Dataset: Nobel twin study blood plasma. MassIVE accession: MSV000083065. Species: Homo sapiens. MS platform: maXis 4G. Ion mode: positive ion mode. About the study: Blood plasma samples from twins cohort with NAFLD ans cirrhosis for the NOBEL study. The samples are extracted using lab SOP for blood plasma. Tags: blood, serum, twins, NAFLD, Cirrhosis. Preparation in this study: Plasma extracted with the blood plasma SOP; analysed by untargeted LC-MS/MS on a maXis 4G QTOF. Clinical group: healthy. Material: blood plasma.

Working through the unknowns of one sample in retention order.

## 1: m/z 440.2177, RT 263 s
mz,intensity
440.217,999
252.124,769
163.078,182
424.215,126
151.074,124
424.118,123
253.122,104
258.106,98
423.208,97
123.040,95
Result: Tentative composition C24H30N3O5+. Estimated probability 0.66.
Annotated peaks: m/z 123.040 C2H7N2O4+ | m/z 151.074 C7H9N3O+• | m/z 252.124 C16H16N2O+• | m/z 253.122 C17H17O2+ | m/z 440.217 precursor

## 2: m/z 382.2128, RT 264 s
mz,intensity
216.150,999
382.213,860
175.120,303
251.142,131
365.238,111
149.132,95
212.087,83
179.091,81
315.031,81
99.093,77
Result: Ranked ion formulas (unconfirmed): C22H28N3O3+, score 0.11.

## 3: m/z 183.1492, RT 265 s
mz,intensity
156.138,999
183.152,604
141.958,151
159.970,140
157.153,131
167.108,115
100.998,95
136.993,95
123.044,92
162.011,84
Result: Mass differences fit HCN to 156.138. Low-mass fragments fit 156.138 C9H18NO+.

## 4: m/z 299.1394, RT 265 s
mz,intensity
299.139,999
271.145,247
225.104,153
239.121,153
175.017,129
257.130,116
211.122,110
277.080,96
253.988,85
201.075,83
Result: Tentative composition C17H19N2O3+. This scan alone may not settle the call.

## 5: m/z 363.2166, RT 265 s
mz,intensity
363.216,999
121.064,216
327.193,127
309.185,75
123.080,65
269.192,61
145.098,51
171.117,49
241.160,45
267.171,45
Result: C21H31O5+; most likely C21H30O5 as [M+H]+. No structure assigned.

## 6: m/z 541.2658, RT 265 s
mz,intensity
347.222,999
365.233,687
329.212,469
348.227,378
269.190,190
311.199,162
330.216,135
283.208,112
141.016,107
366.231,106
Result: C27H41O11+; most likely C27H40O11 as [M+H]+. No structure assigned.

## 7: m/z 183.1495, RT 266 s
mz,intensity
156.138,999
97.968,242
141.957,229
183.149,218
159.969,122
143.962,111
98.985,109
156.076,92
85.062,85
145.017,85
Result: Tentative composition C10H19N2O+. Estimated probability 0.76.
Annotated peaks: m/z 156.138 C9H18NO+ | m/z 183.149 precursor

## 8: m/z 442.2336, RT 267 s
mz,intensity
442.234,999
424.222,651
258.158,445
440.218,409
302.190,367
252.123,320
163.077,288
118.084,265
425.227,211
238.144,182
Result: C24H32N3O5+; most likely C24H31N3O5 as [M+H]+. No structure assigned. Estimated probability 0.77.
Annotated peaks: m/z 238.144 C13H20NO3+ | m/z 252.123 C13H18NO4+ | m/z 302.190 C22H24N+ | m/z 424.222 C24H30N3O4+ | m/z 442.234 precursor
